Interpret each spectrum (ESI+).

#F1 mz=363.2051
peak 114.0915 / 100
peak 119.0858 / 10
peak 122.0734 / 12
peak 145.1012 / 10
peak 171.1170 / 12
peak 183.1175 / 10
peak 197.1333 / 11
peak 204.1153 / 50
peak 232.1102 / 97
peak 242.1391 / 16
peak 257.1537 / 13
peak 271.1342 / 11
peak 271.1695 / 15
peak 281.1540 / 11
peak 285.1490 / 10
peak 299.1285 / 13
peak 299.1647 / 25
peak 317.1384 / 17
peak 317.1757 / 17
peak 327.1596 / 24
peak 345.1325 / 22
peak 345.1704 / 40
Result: Probably not a sample metabolite as such: calcium adduct ion, CaC14H33N3O5+. Estimated probability 0.51. tR 367 s.

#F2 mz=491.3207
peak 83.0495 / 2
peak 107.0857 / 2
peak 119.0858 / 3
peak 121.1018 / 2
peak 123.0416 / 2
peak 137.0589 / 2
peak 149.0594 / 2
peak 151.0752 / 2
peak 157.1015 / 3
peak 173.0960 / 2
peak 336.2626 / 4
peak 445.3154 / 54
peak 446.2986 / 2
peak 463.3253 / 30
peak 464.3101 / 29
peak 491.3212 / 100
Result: C24H44N4NaO5+; most likely C24H44N4O5 as [M+Na]+. No structure assigned. Another ion of the same compound would help confirm this. Estimated probability 0.87. tR 388 s.
Assigned peaks: 83.0495 C5H7O+ | 107.0857 C8H11+ | 119.0858 C9H11+ | 121.1018 C9H13+ | 123.0416 C5H8NaO2+ | 149.0594 C9H9O2+ | 151.0752 C9H11O2+ | 157.1015 C12H13+ | 173.0960 C12H13O+ | 336.2626 C17H35N3NaO2+ | 445.3154 C23H42N4NaO3+ | 446.2986 C23H41N3NaO4+ | 463.3253 C23H44N4NaO4+ | 464.3101 C23H43N3NaO5+ | 491.3212 C24H44N4NaO5+ (precursor)

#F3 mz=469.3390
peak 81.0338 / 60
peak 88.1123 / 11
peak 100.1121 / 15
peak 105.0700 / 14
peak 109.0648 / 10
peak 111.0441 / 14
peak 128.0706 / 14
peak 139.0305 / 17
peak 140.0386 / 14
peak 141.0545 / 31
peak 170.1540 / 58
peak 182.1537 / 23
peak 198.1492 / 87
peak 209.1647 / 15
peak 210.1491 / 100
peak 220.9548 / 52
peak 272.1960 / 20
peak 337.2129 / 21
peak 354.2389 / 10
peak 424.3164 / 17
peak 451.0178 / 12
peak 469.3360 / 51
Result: C24H45N4O5+; most likely C24H44N4O5 as [M+H]+. No structure assigned. Estimated probability 0.87. tR 388 s.
Assigned peaks: 81.0338 C5H5O+ | 88.1123 C5H14N+ | 100.1121 C6H14N+ | 105.0700 C8H9+ | 109.0648 C7H9O+ | 111.0441 C6H7O2+ | 128.0706 C6H10NO2+ | 141.0545 C7H9O3+ | 170.1540 C10H20NO+ | 182.1537 C11H20NO+ | 198.1492 C11H20NO2+ | 209.1647 C12H21N2O+ | 210.1491 C12H20NO2+ | 337.2129 C18H29N2O4+ | 354.2389 C18H32N3O4+ | 424.3164 C23H42N3O4+ | 469.3360 C24H45N4O5+ (precursor)

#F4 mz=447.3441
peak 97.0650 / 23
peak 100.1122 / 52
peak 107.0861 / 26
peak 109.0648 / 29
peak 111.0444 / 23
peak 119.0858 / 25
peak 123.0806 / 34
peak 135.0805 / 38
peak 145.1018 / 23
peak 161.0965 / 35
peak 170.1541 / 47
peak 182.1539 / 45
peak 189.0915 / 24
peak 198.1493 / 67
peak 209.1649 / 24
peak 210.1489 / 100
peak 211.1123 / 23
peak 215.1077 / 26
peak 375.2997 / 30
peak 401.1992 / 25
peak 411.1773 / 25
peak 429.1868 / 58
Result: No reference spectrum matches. No formula scored well. Fragments with one fitting formula: 170.1541 C10H20NO+, 135.0805 C9H11O+, 119.0858 C9H11+, 111.0444 C6H7O2+, 109.0648 C7H9O+, 107.0861 C8H11+, 100.1122 C6H14N+, 97.0650 C6H9O+. tR 396 s.

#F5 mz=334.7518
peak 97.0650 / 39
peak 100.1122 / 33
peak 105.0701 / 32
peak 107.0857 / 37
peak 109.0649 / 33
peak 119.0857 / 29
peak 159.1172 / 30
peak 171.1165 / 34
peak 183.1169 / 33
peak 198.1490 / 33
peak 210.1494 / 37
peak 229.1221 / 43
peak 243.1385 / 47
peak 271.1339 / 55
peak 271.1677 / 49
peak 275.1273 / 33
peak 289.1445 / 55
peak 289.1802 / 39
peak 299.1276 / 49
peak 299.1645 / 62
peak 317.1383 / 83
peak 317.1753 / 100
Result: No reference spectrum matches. No formula scored well. Fragments with one fitting formula: 119.0857 C9H11+, 109.0649 C7H9O+, 107.0857 C8H11+, 105.0701 C8H9+, 100.1122 C6H14N+, 97.0650 C6H9O+. tR 404 s.

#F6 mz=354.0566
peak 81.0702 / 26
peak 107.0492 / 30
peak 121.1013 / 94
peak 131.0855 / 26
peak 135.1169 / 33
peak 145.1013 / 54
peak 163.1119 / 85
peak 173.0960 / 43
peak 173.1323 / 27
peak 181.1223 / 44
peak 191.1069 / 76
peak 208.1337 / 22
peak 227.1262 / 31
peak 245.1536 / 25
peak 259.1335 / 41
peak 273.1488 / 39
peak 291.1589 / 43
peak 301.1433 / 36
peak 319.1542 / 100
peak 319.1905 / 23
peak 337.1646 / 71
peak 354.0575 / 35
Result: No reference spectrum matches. No formula scored well. Fragments with one fitting formula: 145.1013 C11H13+, 135.1169 C10H15+, 131.0855 C10H11+, 121.1013 C9H13+, 107.0492 C7H7O+, 81.0702 C6H9+. tR 430 s.

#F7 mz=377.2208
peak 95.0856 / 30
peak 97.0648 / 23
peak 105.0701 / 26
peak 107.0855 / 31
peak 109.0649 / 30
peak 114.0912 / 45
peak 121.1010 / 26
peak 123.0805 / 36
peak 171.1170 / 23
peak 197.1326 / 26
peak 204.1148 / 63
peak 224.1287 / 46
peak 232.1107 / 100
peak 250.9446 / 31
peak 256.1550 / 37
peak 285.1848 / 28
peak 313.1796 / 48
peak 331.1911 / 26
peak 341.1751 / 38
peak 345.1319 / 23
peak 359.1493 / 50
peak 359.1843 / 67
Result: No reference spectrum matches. No formula scored well. Fragments with one fitting formula: 171.1170 C13H15+, 121.1010 C9H13+, 114.0912 C6H12NO+, 109.0649 C7H9O+, 107.0855 C8H11+, 105.0701 C8H9+, 97.0648 C6H9O+, 95.0856 C7H11+. tR 437 s.

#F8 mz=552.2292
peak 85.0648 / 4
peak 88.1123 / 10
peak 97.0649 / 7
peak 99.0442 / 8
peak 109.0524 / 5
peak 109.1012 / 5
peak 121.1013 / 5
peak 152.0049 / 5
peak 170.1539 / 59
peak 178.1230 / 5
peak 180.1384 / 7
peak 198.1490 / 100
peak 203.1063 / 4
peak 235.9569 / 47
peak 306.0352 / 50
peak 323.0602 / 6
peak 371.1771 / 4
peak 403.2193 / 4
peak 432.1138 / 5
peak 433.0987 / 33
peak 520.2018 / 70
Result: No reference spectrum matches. No formula scored well. Fragments with one fitting formula: 170.1539 C10H20NO+, 99.0442 C5H7O2+, 97.0649 C6H9O+, 88.1123 C5H14N+. tR 501 s.

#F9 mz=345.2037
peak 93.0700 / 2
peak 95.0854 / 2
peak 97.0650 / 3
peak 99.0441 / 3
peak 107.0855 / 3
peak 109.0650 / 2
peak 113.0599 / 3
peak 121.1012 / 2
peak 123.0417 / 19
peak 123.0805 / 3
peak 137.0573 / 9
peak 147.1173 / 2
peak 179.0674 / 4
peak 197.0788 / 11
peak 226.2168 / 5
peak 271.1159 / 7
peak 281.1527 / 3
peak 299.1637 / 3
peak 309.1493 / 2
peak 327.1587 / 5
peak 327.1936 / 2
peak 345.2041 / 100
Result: Ion formula probably C19H30NaO4+. The call may need more than this one scan. Estimated probability 0.59. tR 504 s.
Assigned peaks: 93.0700 C7H9+ | 95.0854 C7H11+ | 97.0650 C6H9O+ | 99.0441 C5H7O2+ | 107.0855 C8H11+ | 109.0650 C7H9O+ | 113.0599 C6H9O2+ | 121.1012 C9H13+ | 123.0417 C5H8NaO2+ | 137.0573 C6H10NaO2+ | 147.1173 C11H15+ | 179.0674 C8H12NaO3+ | 197.0788 C8H14NaO4+ | 327.1936 C19H28NaO3+ | 345.2041 C19H30NaO4+ (precursor)

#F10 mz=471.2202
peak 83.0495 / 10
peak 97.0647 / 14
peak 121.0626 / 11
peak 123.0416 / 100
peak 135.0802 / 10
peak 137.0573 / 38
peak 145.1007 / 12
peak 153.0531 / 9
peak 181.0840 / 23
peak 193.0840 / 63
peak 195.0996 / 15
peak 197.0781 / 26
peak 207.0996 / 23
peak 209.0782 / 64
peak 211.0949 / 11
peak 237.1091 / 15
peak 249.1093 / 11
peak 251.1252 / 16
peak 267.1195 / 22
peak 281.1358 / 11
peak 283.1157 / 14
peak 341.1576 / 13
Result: C21H36NaO10+; most likely C21H36O10 as [M+Na]+. No structure assigned. This scan alone may not settle the call. Estimated probability 0.88. tR 518 s.
Assigned peaks: 83.0495 C5H7O+ | 97.0647 C6H9O+ | 121.0626 C6H10NaO+ | 123.0416 C5H8NaO2+ | 135.0802 C9H11O+ | 137.0573 C6H10NaO2+ | 145.1007 C11H13+ | 153.0531 C6H10NaO3+ | 181.0840 C8H14NaO3+ | 193.0840 C9H14NaO3+ | 195.0996 C9H16NaO3+ | 197.0781 C8H14NaO4+ | 207.0996 C10H16NaO3+ | 209.0782 C9H14NaO4+ | 211.0949 C9H16NaO4+ | 237.1091 C11H18NaO4+ | 249.1093 C12H18NaO4+ | 251.1252 C12H20NaO4+ | 281.1358 C13H22NaO5+ | 283.1157 C12H20NaO6+ | 341.1576 C15H26NaO7+

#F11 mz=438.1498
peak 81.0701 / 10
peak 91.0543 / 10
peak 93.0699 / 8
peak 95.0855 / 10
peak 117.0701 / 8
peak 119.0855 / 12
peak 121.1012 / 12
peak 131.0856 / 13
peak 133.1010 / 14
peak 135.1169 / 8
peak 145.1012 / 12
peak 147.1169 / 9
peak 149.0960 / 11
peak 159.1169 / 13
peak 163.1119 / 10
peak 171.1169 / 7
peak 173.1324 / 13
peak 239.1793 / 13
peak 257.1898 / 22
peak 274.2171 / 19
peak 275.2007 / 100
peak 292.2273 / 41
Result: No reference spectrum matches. No formula scored well. Fragments with one fitting formula: 173.1324 C13H17+, 171.1169 C13H15+, 163.1119 C11H15O+, 159.1169 C12H15+, 149.0960 C10H13O+, 147.1169 C11H15+, 145.1012 C11H13+, 135.1169 C10H15+, 133.1010 C10H13+, 131.0856 C10H11+, 121.1012 C9H13+, 119.0855 C9H11+, 117.0701 C9H9+, 95.0855 C7H11+, 93.0699 C7H9+, 91.0543 C7H7+, 81.0701 C6H9+. tR 522 s.

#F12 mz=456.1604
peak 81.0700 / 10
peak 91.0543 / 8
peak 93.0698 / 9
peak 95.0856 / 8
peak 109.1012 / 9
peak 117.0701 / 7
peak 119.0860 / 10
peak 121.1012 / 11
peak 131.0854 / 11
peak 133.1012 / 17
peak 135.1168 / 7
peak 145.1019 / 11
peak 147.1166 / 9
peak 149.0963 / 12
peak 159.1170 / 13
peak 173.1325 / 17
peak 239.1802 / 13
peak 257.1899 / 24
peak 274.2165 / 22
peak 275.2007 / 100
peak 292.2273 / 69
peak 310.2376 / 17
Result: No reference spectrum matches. No formula scored well. Fragments with one fitting formula: 173.1325 C13H17+, 159.1170 C12H15+, 149.0963 C10H13O+, 147.1166 C11H15+, 135.1168 C10H15+, 133.1012 C10H13+, 131.0854 C10H11+, 121.1012 C9H13+, 119.0860 C9H11+, 117.0701 C9H9+, 109.1012 C8H13+, 95.0856 C7H11+, 93.0698 C7H9+, 91.0543 C7H7+, 81.0700 C6H9+. tR 523 s.

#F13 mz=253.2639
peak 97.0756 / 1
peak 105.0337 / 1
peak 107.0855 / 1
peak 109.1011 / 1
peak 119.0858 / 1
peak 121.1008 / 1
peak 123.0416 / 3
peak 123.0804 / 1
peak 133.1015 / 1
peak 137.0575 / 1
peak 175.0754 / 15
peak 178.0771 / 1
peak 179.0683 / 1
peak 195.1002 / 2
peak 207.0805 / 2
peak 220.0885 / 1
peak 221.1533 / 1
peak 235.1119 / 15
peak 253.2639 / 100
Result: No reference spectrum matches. No formula scored well. Fragments with one fitting formula: 109.1011 C8H13+. tR 587 s.

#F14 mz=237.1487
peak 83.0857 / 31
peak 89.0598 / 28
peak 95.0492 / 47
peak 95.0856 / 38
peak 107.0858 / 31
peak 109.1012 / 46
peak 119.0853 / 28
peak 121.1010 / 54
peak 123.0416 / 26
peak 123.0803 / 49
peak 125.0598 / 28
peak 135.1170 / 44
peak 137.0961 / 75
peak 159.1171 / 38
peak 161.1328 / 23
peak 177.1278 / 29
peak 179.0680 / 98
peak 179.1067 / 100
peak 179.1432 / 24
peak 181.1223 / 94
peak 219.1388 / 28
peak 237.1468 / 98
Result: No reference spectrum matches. No formula scored well. Losses from the precursor: H2O to 219.1388, C2H4O2 to 177.1278. Fragments with one fitting formula: 161.1328 C12H17+, 159.1171 C12H15+, 137.0961 C9H13O+, 135.1170 C10H15+, 125.0598 C7H9O2+, 121.1010 C9H13+, 119.0853 C9H11+, 109.1012 C8H13+, 107.0858 C8H11+, 95.0856 C7H11+, 95.0492 C6H7O+, 89.0598 C4H9O2+, 83.0857 C6H11+. Commonly read as 89.0598 (polyethylene glycol unit), though other structures fit. tR 595 s.

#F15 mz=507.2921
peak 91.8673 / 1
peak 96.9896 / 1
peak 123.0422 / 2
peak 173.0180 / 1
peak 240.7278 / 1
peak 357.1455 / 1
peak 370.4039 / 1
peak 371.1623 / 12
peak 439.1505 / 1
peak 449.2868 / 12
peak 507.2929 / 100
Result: C26H44NaO8+; most likely C26H44O8 as [M+Na]+. No structure assigned. Another ion of the same compound would help confirm this. Estimated probability 0.81. tR 625 s.
Assigned peaks: 96.9896 C2H2NaO3+ | 123.0422 C5H8NaO2+ | 449.2868 C24H42NaO6+ | 507.2929 C26H44NaO8+ (precursor)

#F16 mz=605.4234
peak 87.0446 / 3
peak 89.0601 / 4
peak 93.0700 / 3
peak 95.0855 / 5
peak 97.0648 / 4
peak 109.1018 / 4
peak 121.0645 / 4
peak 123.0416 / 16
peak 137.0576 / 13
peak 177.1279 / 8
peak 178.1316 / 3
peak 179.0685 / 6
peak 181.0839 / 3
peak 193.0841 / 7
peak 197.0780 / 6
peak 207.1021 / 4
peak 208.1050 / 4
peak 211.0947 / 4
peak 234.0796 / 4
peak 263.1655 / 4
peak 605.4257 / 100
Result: [M+Na]+ of C30H62O10; a weak lead is Polidocanol, CCCCCCCCCCCCOCCOCCOCCOCCOCCOCCOCCOCCOCCO or something close to it. Another ion of the same compound would help confirm this. Estimated probability 0.68. tR 652 s.
Assigned peaks: 87.0446 C4H7O2+ | 89.0601 C4H9O2+ | 93.0700 C7H9+ | 95.0855 C7H11+ | 97.0648 C6H9O+ | 109.1018 C8H13+ | 121.0645 C8H9O+ | 177.1279 C12H17O+ | 207.1021 C12H15O3+ | 605.4257 C30H62NaO10+ (precursor)

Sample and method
Source given for the study: environmental samples
Acquired on: Q Exactive
Sample: extract: PPL solid-phase extraction, methanol eluate; setting: dark incubation experiment; material: seawater dissolved organic matter extract
Title: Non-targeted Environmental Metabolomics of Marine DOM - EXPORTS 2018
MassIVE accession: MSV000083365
